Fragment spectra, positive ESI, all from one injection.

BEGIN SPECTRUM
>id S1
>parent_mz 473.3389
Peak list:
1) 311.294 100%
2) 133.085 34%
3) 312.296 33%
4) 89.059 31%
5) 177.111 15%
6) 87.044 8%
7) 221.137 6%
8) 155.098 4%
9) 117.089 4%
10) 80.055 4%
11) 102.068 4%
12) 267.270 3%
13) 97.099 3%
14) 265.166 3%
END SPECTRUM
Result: [M+Na]+ of C31H46O2; a weak lead is Phylloquinone, CC(=CCC1=C(C)C(=O)c2ccccc2C1=O)CCCC(C)CCCC(C)CCCC(C)C or something close to it. A better scan would help confirm this. Confidence 0.53. RT = 7.9 min.
Ranked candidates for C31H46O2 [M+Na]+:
  53% Phylloquinone, CC(=CCC1=C(C)C(=O)c2ccccc2C1=O)CCCC(C)CCCC(C)CCCC(C)C
  47% something else
Peak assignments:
  87.044 C4H7O2+
  311.294 C20H39O2+

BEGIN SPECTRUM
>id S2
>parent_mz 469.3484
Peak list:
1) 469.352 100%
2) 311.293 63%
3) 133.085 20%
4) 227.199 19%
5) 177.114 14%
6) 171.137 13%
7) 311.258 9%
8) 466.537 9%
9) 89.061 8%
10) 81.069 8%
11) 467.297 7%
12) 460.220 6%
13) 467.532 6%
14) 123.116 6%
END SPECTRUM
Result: Best ion formula, uncertain: C27H49O6+. A better scan would help confirm this. Confidence 0.54. RT = 7.9 min.
Peak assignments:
  81.069 C6H9+
  123.116 C9H15+
  171.137 C10H19O2+
  227.199 C14H27O2+
  311.258 C19H35O3+
  311.293 C20H39O2+
  469.352 C27H49O6+ (precursor)

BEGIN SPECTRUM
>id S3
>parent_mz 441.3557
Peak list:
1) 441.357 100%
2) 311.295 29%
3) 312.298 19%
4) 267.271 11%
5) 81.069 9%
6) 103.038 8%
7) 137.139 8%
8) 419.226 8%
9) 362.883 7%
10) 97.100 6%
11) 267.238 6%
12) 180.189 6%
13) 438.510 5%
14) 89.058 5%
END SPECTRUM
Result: Best ion formula, uncertain: C26H49O5+. A better scan would help confirm this. RT = 8.0 min

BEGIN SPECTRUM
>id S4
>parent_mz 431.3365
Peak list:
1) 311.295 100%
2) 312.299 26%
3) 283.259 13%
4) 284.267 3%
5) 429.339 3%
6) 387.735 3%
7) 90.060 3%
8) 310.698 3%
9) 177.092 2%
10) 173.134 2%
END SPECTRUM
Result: Best ion formula, uncertain: C24H47O6+. A better scan would help confirm this. Confidence 0.87. RT = 8.0 min.
Peak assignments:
  311.295 C20H39O2+

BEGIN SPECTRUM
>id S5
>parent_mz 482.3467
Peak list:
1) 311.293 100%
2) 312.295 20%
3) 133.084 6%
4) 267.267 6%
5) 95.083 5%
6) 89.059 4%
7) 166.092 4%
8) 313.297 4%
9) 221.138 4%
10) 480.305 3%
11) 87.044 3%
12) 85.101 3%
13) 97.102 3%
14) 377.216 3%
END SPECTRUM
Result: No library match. Candidate ion formulas, none certain: C27H48NO6+ 0.54. If C27H48NO6+: main product ions: 311.293 C20H39O2+, 267.267 C18H35O+. RT = 7.9 min

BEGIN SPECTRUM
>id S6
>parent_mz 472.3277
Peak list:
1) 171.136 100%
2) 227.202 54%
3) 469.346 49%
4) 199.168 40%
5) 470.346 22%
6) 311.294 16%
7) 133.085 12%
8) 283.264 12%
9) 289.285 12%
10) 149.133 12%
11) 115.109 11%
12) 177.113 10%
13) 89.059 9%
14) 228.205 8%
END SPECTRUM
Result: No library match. No formula scored well. Low-mass fragments fit 89.059 C4H9O2+. RT = 7.9 min

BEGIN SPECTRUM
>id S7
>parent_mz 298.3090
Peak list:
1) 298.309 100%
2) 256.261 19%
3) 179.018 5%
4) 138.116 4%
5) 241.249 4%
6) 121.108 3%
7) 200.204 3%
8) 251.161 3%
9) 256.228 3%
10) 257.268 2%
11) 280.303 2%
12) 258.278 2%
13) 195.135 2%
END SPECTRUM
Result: Ion C19H40NO+, likely [M+H]+ of C19H39NO; structure open. RT = 7.9 min

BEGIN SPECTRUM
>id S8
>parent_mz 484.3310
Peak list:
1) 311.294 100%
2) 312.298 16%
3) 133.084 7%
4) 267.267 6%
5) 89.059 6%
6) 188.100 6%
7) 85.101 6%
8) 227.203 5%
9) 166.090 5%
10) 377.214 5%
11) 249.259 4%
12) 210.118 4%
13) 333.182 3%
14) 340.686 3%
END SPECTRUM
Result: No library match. No formula scored well. Low-mass fragments fit 89.059 C4H9O2+, 85.101 C6H13+. RT = 7.9 min

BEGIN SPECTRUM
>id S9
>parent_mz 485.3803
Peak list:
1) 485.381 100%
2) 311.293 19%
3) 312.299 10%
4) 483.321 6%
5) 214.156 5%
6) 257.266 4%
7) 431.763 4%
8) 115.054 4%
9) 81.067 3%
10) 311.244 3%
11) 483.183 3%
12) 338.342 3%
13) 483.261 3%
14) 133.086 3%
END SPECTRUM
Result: Best ion formula, uncertain: C28H53O6+. A better scan would help confirm this. RT = 7.9 min

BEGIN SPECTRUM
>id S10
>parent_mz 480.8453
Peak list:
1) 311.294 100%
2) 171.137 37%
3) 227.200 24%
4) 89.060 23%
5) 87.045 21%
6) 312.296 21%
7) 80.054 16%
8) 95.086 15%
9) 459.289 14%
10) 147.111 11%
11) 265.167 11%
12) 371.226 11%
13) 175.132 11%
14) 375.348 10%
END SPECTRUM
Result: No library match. No formula scored well. Low-mass fragments fit 95.086 C7H11+, 89.060 C4H9O2+, 87.045 C4H7O2+. Commonly read as 89.060 (polyethylene glycol unit), though other structures fit. RT = 7.9 min

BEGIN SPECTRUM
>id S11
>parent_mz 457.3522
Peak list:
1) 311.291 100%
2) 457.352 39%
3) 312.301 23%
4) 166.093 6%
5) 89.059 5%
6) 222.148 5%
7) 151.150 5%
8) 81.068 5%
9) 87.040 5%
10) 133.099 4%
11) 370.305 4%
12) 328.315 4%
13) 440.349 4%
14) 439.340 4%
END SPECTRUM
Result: Best ion formula, uncertain: C26H49O6+. A better scan would help confirm this. Confidence 0.88. RT = 8.1 min.
Peak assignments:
  311.291 C20H39O2+
  457.352 C26H49O6+ (precursor)

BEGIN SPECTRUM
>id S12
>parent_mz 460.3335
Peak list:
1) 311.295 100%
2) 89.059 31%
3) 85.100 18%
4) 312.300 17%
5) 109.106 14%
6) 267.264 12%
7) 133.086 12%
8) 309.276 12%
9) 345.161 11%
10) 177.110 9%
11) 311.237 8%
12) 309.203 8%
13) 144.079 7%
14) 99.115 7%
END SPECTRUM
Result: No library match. No formula scored well. Low-mass fragments fit 89.059 C4H9O2+, 85.100 C6H13+. Commonly read as 89.059 (polyethylene glycol unit), though other structures fit. RT = 7.9 min

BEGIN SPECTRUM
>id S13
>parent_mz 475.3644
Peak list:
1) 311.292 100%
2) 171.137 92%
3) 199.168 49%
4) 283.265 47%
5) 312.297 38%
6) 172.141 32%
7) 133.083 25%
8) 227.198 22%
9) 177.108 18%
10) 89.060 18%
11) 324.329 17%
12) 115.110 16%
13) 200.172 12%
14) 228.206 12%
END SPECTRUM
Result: Best ion formula, uncertain: C26H51O7+. A better scan would help confirm this. Confidence 0.75. RT = 7.9 min.
Peak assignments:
  115.110 C7H15O+
  171.137 C10H19O2+
  199.168 C12H23O2+
  227.198 C14H27O2+
  311.292 C20H39O2+

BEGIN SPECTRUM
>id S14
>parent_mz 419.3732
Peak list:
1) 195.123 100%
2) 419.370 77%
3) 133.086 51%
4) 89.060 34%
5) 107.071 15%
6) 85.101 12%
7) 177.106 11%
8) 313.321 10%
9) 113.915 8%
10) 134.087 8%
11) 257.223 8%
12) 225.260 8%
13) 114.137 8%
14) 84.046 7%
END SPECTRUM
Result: Ion C24H51O5+, likely [M+H]+ of C24H50O5; structure open. Class: Organooxygen compounds. Confidence 0.75. RT = 7.9 min.
Ranked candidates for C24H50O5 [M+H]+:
  38% 2-[2-[2-(2-hexadecoxyethoxy)ethoxy]ethoxy]ethanol, CCCCCCCCCCCCCCCCOCCOCCOCCOCCO
  62% something else
Peak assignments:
  85.101 C6H13+
  107.071 C4H11O3+
  195.123 C8H19O5+
  419.370 C24H51O5+ (precursor)

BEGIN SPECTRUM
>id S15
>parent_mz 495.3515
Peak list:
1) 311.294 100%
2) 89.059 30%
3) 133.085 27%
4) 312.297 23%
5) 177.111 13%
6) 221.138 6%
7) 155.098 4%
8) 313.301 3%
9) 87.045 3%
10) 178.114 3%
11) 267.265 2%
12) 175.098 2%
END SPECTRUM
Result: Best ion formula, uncertain: C24H52N2O6P+. A better scan would help confirm this. Confidence 0.73. RT = 7.9 min.
Peak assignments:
  311.294 C20H39O2+

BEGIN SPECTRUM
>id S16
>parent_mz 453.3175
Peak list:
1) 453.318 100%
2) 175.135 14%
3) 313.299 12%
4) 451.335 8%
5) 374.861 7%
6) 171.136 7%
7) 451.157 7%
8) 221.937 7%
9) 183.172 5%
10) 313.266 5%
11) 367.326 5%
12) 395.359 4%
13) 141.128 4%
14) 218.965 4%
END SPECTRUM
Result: Best ion formula, uncertain: C26H45O6+. A better scan would help confirm this. RT = 8.0 min

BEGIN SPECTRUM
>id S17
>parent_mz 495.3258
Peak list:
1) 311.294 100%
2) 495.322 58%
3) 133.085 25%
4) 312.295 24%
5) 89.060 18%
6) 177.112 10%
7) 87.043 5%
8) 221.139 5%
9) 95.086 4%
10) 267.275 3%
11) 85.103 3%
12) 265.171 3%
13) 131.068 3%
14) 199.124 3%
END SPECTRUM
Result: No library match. No formula scored well. Low-mass fragments fit 89.060 C4H9O2+, 87.043 C4H7O2+. Commonly read as 89.060 (polyethylene glycol unit), though other structures fit. RT = 7.9 min

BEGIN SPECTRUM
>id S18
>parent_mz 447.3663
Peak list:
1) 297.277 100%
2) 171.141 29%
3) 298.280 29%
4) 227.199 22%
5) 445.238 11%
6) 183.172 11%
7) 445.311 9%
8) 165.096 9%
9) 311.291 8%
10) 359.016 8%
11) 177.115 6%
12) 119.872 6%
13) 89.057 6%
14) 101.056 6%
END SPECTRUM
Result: Best ion formula, uncertain: C25H51O6+. Confidence 0.57. RT = 7.9 min.
Ranked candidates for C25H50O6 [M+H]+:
  5% CCCCCCCCCCCC(=O)OCCOCCOCCOCCOCC(C)CC
  3% 2-[2-[2-(2-pentoxyethoxy)ethoxy]ethoxy]ethyl dodecanoate, CCCCCCCCCCCC(=O)OCCOCCOCCOCCOCCCCC
  3% hexyl 4-[2-[2-(2-nonoxyethoxy)ethoxy]ethoxy]butanoate, CCCCCCCCCOCCOCCOCCOCCCC(=O)OCCCCCC
  3% CCCCCOCCOCCOCCOCCCC(=O)OCCCCCCCC(C)C
  86% something else
Peak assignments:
  183.172 C12H23O+
  227.199 C14H27O2+
  297.277 C19H37O2+
  311.291 C20H39O2+

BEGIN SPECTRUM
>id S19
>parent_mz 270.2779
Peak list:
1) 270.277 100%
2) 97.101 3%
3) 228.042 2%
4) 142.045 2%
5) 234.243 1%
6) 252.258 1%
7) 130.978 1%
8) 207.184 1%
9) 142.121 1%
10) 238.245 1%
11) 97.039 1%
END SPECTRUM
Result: Best ion formula, uncertain: C17H36NO+. RT = 8.1 min

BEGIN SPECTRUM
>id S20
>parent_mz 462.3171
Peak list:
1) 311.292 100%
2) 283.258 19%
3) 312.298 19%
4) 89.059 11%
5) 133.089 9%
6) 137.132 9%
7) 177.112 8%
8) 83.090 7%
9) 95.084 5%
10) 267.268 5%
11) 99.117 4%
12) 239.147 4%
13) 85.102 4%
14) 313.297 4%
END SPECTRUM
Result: Best ion formula, uncertain: C27H44NO5+. A better scan would help confirm this. Confidence 0.77. RT = 7.9 min.
Ranked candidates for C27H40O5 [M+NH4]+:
  13% CC1CCC2(OC1)OC1CC3C4CCC5CC(O)CCC5(C)C4C(=O)C(=O)C3(C)C1C2C
  8% CC1COC2(OC3CC4C5CCC6CC(O)CCC6(C)C5CC(=O)C4(C)C3C2C)C(=O)C1
  8% Nummularogenin, CC1CCC2(OC1)OC1CC3C4CCC5CC(O)C(=O)CC5(C)C4CC(=O)C3(C)C1C2C
  7% CC1COC2(OC3CC4C5CC(=O)C6CC(O)CCC6(C)C5CCC4(C)C3C2C)C(=O)C1
  64% something else
Peak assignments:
  99.117 C7H15+
  137.132 C10H17+
  267.268 C18H35O+
  311.292 C20H39O2+

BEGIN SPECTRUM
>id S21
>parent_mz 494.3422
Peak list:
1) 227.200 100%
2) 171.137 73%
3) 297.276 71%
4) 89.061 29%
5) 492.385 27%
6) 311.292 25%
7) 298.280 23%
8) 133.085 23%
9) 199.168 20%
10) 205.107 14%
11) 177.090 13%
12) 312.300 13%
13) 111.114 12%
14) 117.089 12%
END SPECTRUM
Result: Best ion formula, uncertain: C28H48NO6+. A better scan would help confirm this. Confidence 0.71. RT = 7.8 min.
Peak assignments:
  117.089 C6H13O2+
  171.137 C10H19O2+
  177.090 C11H13O2+
  199.168 C12H23O2+
  205.107 C9H17O5+
  227.200 C14H27O2+
  297.276 C19H37O2+
  311.292 C20H39O2+

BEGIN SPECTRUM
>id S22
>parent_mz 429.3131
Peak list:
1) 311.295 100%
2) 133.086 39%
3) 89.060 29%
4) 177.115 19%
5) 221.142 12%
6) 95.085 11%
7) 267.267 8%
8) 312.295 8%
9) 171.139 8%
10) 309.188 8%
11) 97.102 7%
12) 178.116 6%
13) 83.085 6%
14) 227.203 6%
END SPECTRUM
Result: Best ion formula, uncertain: C26H41N2O3+. A better scan would help confirm this. Confidence 0.68. RT = 7.9 min.
Peak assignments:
  83.085 C6H11+
  95.085 C7H11+
  177.115 C11H15NO+•
  221.142 C13H19NO2+•
  267.267 C18H35O+

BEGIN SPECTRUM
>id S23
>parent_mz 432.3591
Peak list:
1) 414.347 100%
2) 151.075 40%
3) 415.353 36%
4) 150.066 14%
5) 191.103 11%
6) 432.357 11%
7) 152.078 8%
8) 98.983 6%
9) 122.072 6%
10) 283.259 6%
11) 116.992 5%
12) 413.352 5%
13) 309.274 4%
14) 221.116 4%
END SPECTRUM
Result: Best ion formula, uncertain: C26H46N3O2+. A better scan would help confirm this. Confidence 0.72. RT = 7.8 min.
Peak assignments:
  150.066 C7H8N3O+
  151.075 C9H11O2+
  414.347 C26H44N3O+
  432.357 C26H46N3O2+ (precursor)

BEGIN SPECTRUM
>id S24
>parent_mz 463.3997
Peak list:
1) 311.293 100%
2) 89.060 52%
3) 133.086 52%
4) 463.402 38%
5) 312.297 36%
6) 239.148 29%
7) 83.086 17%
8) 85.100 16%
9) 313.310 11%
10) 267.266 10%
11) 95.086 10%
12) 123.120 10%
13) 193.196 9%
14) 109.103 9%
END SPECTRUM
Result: Ion C26H55O6+, likely [M+H]+ of C26H54O6; structure open. Class: Organooxygen compounds. Confidence 0.86. RT = 7.9 min.
Ranked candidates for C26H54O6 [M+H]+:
  52% 2-[2-[2-[2-(2-hexadecoxyethoxy)ethoxy]ethoxy]ethoxy]ethanol, CCCCCCCCCCCCCCCCOCCOCCOCCOCCOCCO
  48% something else
Peak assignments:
  83.086 C6H11+
  85.100 C6H13+
  95.086 C7H11+
  239.148 C10H23O6+
  313.310 C20H41O2+
  463.402 C26H55O6+ (precursor)

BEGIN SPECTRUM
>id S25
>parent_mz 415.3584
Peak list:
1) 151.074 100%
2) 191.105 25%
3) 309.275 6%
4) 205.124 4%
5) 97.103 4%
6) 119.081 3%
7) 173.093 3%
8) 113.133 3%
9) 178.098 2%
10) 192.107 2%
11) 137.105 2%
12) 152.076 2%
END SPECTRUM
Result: Ion formula C28H47O2+; adduct and structure open. A better scan would help confirm this. Confidence 0.93. RT = 7.8 min.
Ranked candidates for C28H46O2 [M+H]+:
  8% CC(=CCCC1(C)CCc2cc(O)c(C)c(C)c2O1)CCCC(C)CCCC(C)C
  7% dehydro-gamma-tocopherol, Cc1c(O)cc2c(c1C)OC(C)(CCCC(C)CCCC(C)CCCC(C)C)C=C2
  7% CC(=CCCC(C)CCCC1(C)CCc2cc(O)c(C)c(C)c2O1)CCCC(C)C
  7% CC(C)=CCCC(C)CCCC(C)CCCC1(C)CCc2cc(O)c(C)c(C)c2O1
  5% CC(=CCCC(C)CCCC1(C)CCc2c(C)c(O)cc(C)c2O1)CCCC(C)C
  66% something else
Peak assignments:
  151.074 C9H11O2+
  191.105 C12H15O2+

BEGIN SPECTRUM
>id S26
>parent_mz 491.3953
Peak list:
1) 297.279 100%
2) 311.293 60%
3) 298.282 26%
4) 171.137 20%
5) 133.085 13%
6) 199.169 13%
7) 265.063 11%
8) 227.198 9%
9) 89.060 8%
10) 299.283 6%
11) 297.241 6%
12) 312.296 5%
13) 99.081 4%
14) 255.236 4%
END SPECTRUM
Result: Ion C27H55O7+, likely [M+H]+ of C27H54O7; structure open. A better scan would help confirm this. Confidence 0.88. RT = 7.9 min.
Ranked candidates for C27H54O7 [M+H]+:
  14% CCCCCCCCCCCCCCCCC(=O)OCCOCCOCCOCCOCCO (in silico)
  86% something else
Peak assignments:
  99.081 C6H11O+
  171.137 C10H19O2+
  199.169 C12H23O2+
  227.198 C14H27O2+
  297.279 C19H37O2+
  311.293 C20H39O2+

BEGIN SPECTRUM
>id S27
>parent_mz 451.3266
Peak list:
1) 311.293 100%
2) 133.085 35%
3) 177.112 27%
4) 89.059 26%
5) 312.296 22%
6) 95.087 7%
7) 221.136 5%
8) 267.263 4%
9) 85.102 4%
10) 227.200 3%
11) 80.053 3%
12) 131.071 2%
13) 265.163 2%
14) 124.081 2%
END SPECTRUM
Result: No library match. Candidate ion formulas, none certain: C23H47O8+ 0.51. If right, neutral C23H46O8, [M+H]+. If C23H47O8+: assigned ions: 311.293 C20H39O2+, 177.112 C8H17O4+, 133.085 C6H13O3+, 89.059 C4H9O2+. RT = 7.9 min

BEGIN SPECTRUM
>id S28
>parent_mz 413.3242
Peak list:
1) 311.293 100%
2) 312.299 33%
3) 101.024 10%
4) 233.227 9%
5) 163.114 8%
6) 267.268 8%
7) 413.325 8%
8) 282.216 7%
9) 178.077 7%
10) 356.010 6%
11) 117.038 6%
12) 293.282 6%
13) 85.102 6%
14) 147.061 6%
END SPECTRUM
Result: Best ion formula, uncertain: C24H45O5+. This ion alone may not settle the call. Confidence 0.62. RT = 8.1 min.
Peak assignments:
  233.227 C17H29+
  267.268 C18H35O+
  293.282 C20H37O+
  311.293 C20H39O2+
  413.325 C24H45O5+ (precursor)

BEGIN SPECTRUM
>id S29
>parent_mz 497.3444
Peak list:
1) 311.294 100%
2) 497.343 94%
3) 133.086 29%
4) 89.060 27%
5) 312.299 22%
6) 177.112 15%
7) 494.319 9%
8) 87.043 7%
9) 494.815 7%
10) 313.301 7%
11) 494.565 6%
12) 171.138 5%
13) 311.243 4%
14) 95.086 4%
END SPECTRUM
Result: Best ion formula, uncertain: C26H50NaO7+. Confidence 0.57. RT = 7.9 min.
Peak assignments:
  87.043 C4H7O2+
  171.138 C10H19O2+
  311.294 C20H39O2+
  497.343 C26H50NaO7+ (precursor)

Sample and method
Species: Homo sapiens
Instrument: maXis impact HD
Preparation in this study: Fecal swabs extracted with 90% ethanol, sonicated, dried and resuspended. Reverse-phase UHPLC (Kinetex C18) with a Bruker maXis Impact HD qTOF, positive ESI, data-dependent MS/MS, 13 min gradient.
Material: stool (fecal swab)
Method: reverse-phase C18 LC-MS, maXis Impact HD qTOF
Extract: 90% ethanol-water
Data set: American Gut Phase 1 - Metabolomics
Repository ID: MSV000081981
